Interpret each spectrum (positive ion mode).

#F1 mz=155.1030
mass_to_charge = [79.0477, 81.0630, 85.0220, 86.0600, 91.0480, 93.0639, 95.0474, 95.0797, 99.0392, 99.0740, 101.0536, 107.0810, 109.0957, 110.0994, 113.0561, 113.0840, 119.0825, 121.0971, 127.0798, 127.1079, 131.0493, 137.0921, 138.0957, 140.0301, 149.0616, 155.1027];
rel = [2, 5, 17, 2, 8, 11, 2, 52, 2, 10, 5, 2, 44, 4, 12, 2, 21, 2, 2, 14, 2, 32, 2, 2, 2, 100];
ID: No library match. No confident formula. Mass differences fit H2O to 137.0921, CO to 127.1079, 2 H2O to 119.0825, C3H6 to 113.0561. Observed at 3.1 min.

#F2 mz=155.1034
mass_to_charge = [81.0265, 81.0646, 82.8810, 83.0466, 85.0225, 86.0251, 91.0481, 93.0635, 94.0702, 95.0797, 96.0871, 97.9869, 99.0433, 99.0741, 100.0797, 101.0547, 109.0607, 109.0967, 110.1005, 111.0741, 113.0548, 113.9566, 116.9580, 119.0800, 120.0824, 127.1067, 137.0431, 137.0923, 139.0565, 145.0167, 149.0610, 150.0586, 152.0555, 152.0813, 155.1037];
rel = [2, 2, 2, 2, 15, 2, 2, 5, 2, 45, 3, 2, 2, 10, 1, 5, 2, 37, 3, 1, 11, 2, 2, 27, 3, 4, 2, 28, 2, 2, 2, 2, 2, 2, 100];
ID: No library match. No confident formula. Mass differences fit H2O to 137.0923, CH2O2 to 109.0967. Observed at 3.1 min.

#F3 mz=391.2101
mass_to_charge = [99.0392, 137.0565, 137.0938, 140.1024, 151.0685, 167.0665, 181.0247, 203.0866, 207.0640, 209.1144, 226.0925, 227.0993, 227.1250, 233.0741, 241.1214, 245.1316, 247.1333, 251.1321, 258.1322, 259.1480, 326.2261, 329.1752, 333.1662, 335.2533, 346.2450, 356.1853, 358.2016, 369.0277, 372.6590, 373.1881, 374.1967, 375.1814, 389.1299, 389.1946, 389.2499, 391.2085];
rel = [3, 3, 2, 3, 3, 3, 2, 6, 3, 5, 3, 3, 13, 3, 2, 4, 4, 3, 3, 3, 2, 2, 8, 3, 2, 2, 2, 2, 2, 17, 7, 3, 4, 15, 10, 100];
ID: Ion formula probably C20H32NaO6+. This scan alone may not settle the call. Observed at 3.1 min.

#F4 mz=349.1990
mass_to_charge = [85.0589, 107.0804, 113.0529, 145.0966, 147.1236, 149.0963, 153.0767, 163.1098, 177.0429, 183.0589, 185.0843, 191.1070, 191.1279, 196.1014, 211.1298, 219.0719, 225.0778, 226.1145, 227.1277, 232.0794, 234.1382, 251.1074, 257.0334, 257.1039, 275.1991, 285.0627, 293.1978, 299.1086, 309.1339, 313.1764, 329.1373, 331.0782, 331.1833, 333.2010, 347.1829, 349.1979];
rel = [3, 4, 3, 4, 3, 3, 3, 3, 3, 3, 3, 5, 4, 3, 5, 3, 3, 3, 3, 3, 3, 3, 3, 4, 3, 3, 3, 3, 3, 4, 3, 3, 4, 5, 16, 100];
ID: Ion formula probably C20H29O5+. This scan alone may not settle the call. Observed at 3.1 min.

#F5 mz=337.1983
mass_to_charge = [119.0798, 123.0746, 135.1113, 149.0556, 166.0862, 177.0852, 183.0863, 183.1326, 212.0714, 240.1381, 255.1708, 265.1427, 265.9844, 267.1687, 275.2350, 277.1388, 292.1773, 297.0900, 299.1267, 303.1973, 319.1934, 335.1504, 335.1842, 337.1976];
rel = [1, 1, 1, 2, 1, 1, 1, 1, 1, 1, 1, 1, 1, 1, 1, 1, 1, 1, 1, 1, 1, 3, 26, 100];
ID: Ion formula probably C17H30NaO5+. This spectrum alone may not be enough to confirm it. Observed at 3.2 min.

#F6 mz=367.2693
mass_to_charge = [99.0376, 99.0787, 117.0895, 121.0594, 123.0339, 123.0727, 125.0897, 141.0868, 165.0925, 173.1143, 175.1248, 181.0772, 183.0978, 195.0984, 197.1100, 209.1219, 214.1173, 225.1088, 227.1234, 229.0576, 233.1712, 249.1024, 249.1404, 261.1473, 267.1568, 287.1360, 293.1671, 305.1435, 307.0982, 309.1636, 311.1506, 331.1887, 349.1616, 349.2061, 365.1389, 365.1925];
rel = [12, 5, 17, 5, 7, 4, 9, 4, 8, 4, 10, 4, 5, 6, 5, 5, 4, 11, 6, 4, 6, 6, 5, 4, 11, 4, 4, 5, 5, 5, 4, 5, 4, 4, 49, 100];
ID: Ion formula probably C18H39O7+. This spectrum alone may not be enough to confirm it. Much of the strong signal is not assigned to this ion. Observed at 3.2 min.

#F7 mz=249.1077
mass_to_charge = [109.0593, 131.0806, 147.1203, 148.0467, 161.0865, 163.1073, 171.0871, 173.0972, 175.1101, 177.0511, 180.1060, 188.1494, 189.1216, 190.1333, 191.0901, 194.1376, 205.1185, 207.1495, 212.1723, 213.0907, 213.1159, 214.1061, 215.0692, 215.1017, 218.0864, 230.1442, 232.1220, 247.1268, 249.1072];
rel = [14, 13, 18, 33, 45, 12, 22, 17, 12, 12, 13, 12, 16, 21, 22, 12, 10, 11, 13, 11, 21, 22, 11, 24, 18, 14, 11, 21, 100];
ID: Ion formula probably C12H18NaO4+. This ion alone may not settle the call. Observed at 3.2 min.

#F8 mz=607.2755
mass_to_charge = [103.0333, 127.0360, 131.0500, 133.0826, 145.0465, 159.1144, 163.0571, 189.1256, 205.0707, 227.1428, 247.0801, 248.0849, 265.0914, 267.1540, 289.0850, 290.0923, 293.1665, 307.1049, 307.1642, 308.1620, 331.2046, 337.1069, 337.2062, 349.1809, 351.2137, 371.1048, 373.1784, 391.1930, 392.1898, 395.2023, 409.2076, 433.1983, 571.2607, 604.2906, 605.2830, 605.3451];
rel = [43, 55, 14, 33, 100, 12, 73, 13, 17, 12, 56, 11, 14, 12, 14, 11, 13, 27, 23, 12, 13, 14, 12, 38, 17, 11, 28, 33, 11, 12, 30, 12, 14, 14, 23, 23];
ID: The ion is C31H43O12+. This scan alone may not settle the call. Much of the strong signal is not assigned to this ion. Observed at 3.2 min.

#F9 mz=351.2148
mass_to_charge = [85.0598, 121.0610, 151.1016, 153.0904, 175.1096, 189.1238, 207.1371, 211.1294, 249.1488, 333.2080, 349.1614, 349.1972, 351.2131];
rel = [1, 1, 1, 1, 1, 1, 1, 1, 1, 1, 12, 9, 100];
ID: Likely formula C18H32O5 ([M+Na]+, ion C18H32NaO5+). Observed at 3.2 min.

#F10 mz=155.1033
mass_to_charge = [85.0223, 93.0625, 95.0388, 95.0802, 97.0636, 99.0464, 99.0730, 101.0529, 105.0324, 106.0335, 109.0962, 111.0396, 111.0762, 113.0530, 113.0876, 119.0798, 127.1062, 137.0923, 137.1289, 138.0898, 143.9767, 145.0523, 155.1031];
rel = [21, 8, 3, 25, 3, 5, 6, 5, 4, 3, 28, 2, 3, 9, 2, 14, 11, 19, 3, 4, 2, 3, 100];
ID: Ion formula probably C7H16NaO2+. This scan alone may not settle the call. Observed at 3.2 min.

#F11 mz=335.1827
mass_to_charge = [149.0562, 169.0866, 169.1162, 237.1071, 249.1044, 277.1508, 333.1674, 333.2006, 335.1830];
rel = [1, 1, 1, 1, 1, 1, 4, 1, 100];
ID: Ion formula probably C17H28NaO5+. This ion alone may not settle the call. Observed at 3.2 min.

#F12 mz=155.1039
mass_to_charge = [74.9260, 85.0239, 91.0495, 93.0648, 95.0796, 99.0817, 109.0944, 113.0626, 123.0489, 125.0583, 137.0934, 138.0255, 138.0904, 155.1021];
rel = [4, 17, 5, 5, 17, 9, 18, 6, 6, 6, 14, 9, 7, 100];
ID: Ion formula probably C7H16NaO2+. This scan alone may not settle the call. Observed at 3.2 min.

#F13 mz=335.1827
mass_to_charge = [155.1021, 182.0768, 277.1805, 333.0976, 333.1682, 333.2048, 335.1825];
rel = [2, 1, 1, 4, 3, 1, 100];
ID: Ion formula probably C17H28NaO5+. This ion alone may not settle the call. Observed at 3.3 min.

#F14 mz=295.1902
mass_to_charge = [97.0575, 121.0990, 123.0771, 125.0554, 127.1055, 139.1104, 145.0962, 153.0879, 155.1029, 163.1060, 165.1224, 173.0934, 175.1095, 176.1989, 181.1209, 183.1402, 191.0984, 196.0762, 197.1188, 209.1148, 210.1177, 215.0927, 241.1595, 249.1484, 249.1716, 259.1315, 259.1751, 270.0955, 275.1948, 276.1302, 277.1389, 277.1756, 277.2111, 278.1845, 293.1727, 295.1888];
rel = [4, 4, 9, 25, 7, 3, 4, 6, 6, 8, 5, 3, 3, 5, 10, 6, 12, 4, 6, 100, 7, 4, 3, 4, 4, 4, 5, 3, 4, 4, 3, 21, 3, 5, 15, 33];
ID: Likely formula C17H26O4 ([M+H]+, ion C17H27O4+). This scan alone may not settle the call. Confidence 0.70. Observed at 3.3 min.
Annotated peaks: 181.1209: C11H17O2+; 209.1148: C12H17O3+; 249.1484: C15H21O3+; 295.1888: C17H27O4+ (precursor)

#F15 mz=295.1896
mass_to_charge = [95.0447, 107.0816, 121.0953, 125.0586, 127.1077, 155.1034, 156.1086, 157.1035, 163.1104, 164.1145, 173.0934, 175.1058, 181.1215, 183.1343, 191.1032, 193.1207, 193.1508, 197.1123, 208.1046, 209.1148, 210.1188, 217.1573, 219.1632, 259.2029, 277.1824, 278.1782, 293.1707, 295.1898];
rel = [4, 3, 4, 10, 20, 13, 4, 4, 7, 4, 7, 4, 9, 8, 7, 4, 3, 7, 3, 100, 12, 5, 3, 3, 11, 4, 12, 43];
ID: The ion is C17H27O4+. This scan alone may not settle the call. Confidence 0.92. Observed at 3.3 min.
Annotated peaks: 125.0586: C7H9O2+; 163.1104: C11H15O+; 181.1215: C11H17O2+; 193.1207: C12H17O2+; 209.1148: C12H17O3+; 217.1573: C15H21O+; 295.1898: C17H27O4+ (precursor)

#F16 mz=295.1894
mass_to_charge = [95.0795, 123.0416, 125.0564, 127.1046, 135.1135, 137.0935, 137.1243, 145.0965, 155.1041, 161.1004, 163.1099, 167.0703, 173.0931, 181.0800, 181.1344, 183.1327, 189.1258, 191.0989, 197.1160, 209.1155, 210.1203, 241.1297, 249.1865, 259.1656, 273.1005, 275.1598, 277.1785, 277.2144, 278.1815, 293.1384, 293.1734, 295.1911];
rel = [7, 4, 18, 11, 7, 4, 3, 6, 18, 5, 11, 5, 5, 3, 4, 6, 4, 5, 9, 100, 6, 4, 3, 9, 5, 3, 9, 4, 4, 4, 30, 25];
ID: Ion formula probably C17H27O4+. Confidence 0.57. Observed at 3.3 min.
Annotated peaks: 163.1099: C11H15O+; 167.0703: C9H11O3+; 189.1258: C13H17O+; 197.1160: C11H17O3+; 209.1155: C12H17O3+; 259.1656: C17H23O2+; 277.1785: C17H25O3+; 295.1911: C17H27O4+ (precursor)

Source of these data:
Organism: Homo sapiens
Instrument: maXis
Clinical group: healthy
Material: skin
Dataset: DrugMetabolism
